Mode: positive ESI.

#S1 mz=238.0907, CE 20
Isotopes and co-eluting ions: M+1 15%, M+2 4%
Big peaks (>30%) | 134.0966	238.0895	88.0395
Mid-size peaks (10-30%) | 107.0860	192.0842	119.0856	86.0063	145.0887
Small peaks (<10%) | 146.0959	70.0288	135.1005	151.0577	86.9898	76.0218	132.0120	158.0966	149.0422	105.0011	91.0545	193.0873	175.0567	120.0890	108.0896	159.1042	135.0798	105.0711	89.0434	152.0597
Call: [M+H]+ of C12H15NO2S; a weak lead is 2-(3,4-dimethylphenyl)-1,3-thiazolidine-4-carboxylic acid, Cc1ccc(C2NC(C(=O)O)CS2)cc1C or something close to it. Likely class: Carboxylic acids and derivatives. Confidence 0.51. RT = 218 s.
Candidates for C12H15NO2S [M+H]+, with the chance of each: 2-(3,5-dimethylphenyl)-1,3-thiazolidine-4-carboxylic acid, Cc1cc(C)cc(C2NC(C(=O)O)CS2)c1: 0.30 | 2-(3,4-dimethylphenyl)-1,3-thiazolidine-4-carboxylic acid, Cc1ccc(C2NC(C(=O)O)CS2)cc1C: 0.27 | 2-(2,5-dimethylphenyl)-1,3-thiazolidine-4-carboxylic acid, Cc1ccc(C)c(C2NC(C(=O)O)CS2)c1: 0.03 | other: 0.40
Fragment ions: 238.0895: C12H16NO2S+ (precursor) | 192.0842: C11H14NS+ (CH2O2 lost) | 158.0966: C11H12N+ (CH4O2S lost) | 151.0577: C9H11S+ (C3H5NO2 lost) | 149.0422: C9H9S+ (C3H7NO2 lost) | 146.0959: C10H12N+ (C2H4O2S lost) | 134.0966: C9H12N+ (C3H4O2S lost) | 132.0120: C4H6NO2S+ (C8H10 lost) | 119.0856: C9H11+ (C3H5NO2S lost) | 107.0860: C8H11+ (C4H5NO2S lost) | 105.0011: C3H5O2S+ (C9H11N lost) | 88.0395: C3H6NO2+ (C9H10S lost) | 86.9898: C3H3OS+ (C9H13NO lost) | 86.0063: C3H4NS+ (C9H12O2 lost) | 76.0218: C2H6NS+ (C10H10O2 lost) | 70.0288: C3H4NO+ (C9H12OS lost)

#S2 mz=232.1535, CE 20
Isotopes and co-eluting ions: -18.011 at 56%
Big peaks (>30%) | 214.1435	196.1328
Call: Ion formula probably C11H22NO4+. Confidence 0.76. RT = 218 s.
Fragment ions: 214.1435: C11H20NO3+ (H2O lost) | 196.1328: C11H18NO2+ (2 H2O lost)

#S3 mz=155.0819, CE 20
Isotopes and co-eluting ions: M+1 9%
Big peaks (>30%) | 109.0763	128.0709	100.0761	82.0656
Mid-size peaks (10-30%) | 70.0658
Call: [M+H]+ of C7H10N2O2, probably 1-(cyanomethyl)pyrrolidine-2-carboxylic acid, N#CCN1CCCC1C(=O)O. Likely class: Carboxylic acids and derivatives. Confidence 0.72. RT = 218 s.
Candidates for C7H10N2O2 [M+H]+, with the chance of each: 1-(cyanomethyl)pyrrolidine-2-carboxylic acid, N#CCN1CCCC1C(=O)O: 0.72 | other: 0.28
Fragment ions: 128.0709: C6H10NO2+ (HCN lost) | 109.0763: C6H9N2+ (CH2O2 lost) | 100.0761: C5H10NO+ (C2HNO lost) | 82.0656: C5H8N+ (C2H3NO2 lost) | 70.0658: C4H8N+ pyrrolinium (proline/pyrrolidine immonium)

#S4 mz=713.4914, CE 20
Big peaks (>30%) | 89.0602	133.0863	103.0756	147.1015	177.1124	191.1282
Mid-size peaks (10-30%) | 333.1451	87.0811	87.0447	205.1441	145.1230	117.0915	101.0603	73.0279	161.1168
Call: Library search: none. Formula candidates: C37H74ClO10+ 0.15. Fragments with one fitting formula: 89.0602 C4H9O2+, 87.0447 C4H7O2+, 73.0279 C3H5O2+. The spectrum may be mixed. RT = 219 s

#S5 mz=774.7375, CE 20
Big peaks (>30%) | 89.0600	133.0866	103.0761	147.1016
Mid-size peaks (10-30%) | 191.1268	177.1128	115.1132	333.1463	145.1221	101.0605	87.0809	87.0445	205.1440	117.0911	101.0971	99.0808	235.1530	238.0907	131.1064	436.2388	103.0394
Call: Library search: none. No formula scored well. Fragments with one fitting formula: 89.0600 C4H9O2+, 87.0445 C4H7O2+. The spectrum may be mixed. RT = 220 s

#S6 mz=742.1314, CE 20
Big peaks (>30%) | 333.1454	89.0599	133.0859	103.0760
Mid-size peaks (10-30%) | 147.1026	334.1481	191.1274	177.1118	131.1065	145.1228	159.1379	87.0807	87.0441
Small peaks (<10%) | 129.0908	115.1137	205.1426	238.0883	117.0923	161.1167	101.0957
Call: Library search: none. Formula candidates: C26H32NO24+ 0.09. Fragments with one fitting formula: 115.1137 C7H15O+, 89.0599 C4H9O2+, 87.0441 C4H7O2+. The spectrum may be mixed. RT = 222 s

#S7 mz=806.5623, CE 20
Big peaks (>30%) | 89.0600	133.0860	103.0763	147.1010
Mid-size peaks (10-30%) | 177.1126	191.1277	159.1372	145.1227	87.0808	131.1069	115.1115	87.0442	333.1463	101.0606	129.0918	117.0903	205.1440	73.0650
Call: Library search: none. No formula scored well. Fragments with one fitting formula: 89.0600 C4H9O2+, 87.0442 C4H7O2+. The spectrum may be mixed. RT = 223 s

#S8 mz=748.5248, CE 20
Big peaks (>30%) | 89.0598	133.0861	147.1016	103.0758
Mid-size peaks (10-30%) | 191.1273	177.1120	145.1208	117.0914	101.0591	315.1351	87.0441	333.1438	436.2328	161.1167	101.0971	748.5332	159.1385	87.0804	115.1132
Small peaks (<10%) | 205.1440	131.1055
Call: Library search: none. Formula candidates: C39H74NO12+ 0.09. Fragments with one fitting formula: 89.0598 C4H9O2+, 87.0441 C4H7O2+. The spectrum may be mixed. RT = 224 s

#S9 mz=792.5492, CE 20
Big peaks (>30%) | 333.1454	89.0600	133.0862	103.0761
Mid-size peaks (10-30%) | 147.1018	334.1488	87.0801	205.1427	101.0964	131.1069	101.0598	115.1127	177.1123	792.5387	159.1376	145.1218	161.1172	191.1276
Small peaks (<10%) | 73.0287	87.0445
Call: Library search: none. No formula scored well. Fragments with one fitting formula: 89.0600 C4H9O2+, 87.0445 C4H7O2+, 73.0287 C3H5O2+. The spectrum may be mixed. RT = 225 s

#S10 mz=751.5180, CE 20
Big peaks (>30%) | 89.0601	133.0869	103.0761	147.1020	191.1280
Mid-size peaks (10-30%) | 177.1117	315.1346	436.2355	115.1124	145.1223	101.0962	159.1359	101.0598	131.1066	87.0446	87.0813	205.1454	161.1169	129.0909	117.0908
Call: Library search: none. No formula scored well. Fragments with one fitting formula: 89.0601 C4H9O2+, 87.0446 C4H7O2+. The spectrum may be mixed. RT = 227 s

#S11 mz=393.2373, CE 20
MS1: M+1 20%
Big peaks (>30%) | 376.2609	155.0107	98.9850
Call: Composition C19H38O6P+; not identified further. This scan alone may not settle the call. Confidence 0.94. RT = 227 s.
Candidates for C19H37O6P [M+H]+, with the chance of each: CPA(16:0/0:0), CCCCCCCCCCCCCCCC(=O)OCC1COP(=O)(O)O1: 0.44 | other: 0.56
Fragment ions: 155.0107: C3H8O5P+ | 98.9850: H4O4P+

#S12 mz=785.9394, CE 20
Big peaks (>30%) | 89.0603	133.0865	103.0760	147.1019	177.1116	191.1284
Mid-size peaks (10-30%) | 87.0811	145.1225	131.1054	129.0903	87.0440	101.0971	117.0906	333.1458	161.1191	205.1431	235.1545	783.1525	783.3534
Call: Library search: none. No formula scored well. Fragments with one fitting formula: 89.0603 C4H9O2+, 87.0440 C4H7O2+. The spectrum may be mixed. RT = 228 s

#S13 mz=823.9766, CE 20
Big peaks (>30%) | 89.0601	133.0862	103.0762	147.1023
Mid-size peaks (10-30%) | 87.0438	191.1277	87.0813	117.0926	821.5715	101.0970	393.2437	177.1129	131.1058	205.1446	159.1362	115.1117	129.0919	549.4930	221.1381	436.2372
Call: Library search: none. No formula scored well. Fragments with one fitting formula: 89.0601 C4H9O2+, 87.0438 C4H7O2+. The spectrum may be mixed. RT = 228 s

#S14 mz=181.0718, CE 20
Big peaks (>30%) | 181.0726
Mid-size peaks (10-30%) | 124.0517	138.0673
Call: C7H9N4O2+; most likely C7H8N4O2 as [M+H]+. No structure assigned. Confidence 0.97. RT = 229 s.
Candidates for C7H8N4O2 [M+H]+, with the chance of each: Paraxanthine, Cn1c(O)nc2ncn(C)c2c1=O: 0.18 | Theophylline, Cn1c(=O)c2[nH]cnc2n(C)c1=O: 0.06 | other: 0.76
Fragment ions: 181.0726: C7H9N4O2+ (precursor) | 138.0673: C6H8N3O+ (HNCO lost) | 124.0517: C5H6N3O+ (C2H3NO lost)

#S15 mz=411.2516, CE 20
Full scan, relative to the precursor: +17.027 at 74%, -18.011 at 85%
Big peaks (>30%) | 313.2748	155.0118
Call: Likely the lipid LPA 16:0 (C19H39O7P, [M+H]+). Confidence 0.77. RT = 230 s.
Fragment ions: 313.2748: C19H37O3+ (H3PO4 lost)

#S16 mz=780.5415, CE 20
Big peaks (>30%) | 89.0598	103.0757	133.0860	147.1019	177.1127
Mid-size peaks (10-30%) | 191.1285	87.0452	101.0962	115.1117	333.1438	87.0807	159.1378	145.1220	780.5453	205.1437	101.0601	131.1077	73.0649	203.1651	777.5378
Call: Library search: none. No formula scored well. Fragments with one fitting formula: 89.0598 C4H9O2+, 87.0452 C4H7O2+. The spectrum may be mixed. RT = 230 s

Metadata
Sample origin: Homo sapiens
MS platform: Bruker Impact II QqTOF
Run details: clinical group: compensated NAFLD-related cirrhosis; method: HILIC; SeQuant ZIC-pHILIC Column; Bruker Impact II QqTOF; material: serum; chromatography: HILIC; SeQuant ZIC-pHILIC Column
Dataset: Cirrhosis-related metabolomics study
